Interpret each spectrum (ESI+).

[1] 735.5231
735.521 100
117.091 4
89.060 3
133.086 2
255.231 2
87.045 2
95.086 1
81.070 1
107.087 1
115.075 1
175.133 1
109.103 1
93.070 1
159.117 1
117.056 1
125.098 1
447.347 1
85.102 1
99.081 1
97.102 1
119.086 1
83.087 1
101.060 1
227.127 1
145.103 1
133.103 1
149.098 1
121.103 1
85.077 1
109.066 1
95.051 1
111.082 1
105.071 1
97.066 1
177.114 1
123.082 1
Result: Tentative composition C37H76NaO12+. This ion alone may not settle the call. (p = 0.57). RT 5.7 min.
Assigned peaks: 81.070 C6H9+ | 85.102 C6H13+ | 87.045 C4H7O2+ | 89.060 C4H9O2+ | 93.070 C7H9+ | 95.086 C7H11+ | 97.102 C7H13+ | 99.081 C6H11O+ | 101.060 C5H9O2+ | 115.075 C6H11O2+ | 117.091 C6H13O2+ | 119.086 C9H11+ | 159.117 C12H15+ | 175.133 C9H19O3+ | 227.127 C12H19O4+ | 255.231 C16H31O2+ | 735.521 C37H76NaO12+ (precursor)

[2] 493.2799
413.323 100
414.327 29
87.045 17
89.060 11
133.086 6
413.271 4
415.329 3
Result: Likely CCCCCCCCCCCCCCOCCOCCOCCOCCOS(=O)(=O)O or a close isomer (C22H46O8S, [M+Na]+). Likely class: Organic sulfuric acids and derivatives. (p = 0.74). RT 5.9 min.
Assigned peaks: 87.045 C4H7O2+ | 89.060 C4H9O2+ | 413.271 C21H42NaO4S+ | 413.323 C22H46NaO5+
Candidates for C22H46O8S [M+Na]+, with the chance of each: CCCCCCCCCCCCCCOCCOCCOCCOCCOS(=O)(=O)O (0.74) | something else (0.26)

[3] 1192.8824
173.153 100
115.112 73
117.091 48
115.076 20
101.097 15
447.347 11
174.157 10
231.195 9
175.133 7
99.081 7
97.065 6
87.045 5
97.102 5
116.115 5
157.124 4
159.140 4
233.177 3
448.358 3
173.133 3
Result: By mass alone: 117.091 C6H13O2+, 115.112 C7H15O+, 115.076 C6H11O2+, 101.097 C6H13O+, 99.081 C6H11O+, 97.102 C7H13+, 97.065 C6H9O+, 87.045 C4H7O2+. No formula scored well. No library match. RT 6.5 min.

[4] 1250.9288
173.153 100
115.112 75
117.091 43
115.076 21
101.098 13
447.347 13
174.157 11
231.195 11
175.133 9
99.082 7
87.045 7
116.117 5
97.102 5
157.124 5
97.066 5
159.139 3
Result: By mass alone: 117.091 C6H13O2+, 115.112 C7H15O+, 115.076 C6H11O2+. No formula scored well. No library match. RT 6.6 min.

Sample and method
Source given for the study: drinking fountain
Mass spectrometer: Q Exactive
Preparation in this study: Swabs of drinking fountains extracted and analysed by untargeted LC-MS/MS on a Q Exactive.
Sample: material: drinking fountain swab; setting: public drinking fountain
Study: Wide MS Course Human Habitat Group 5
Repository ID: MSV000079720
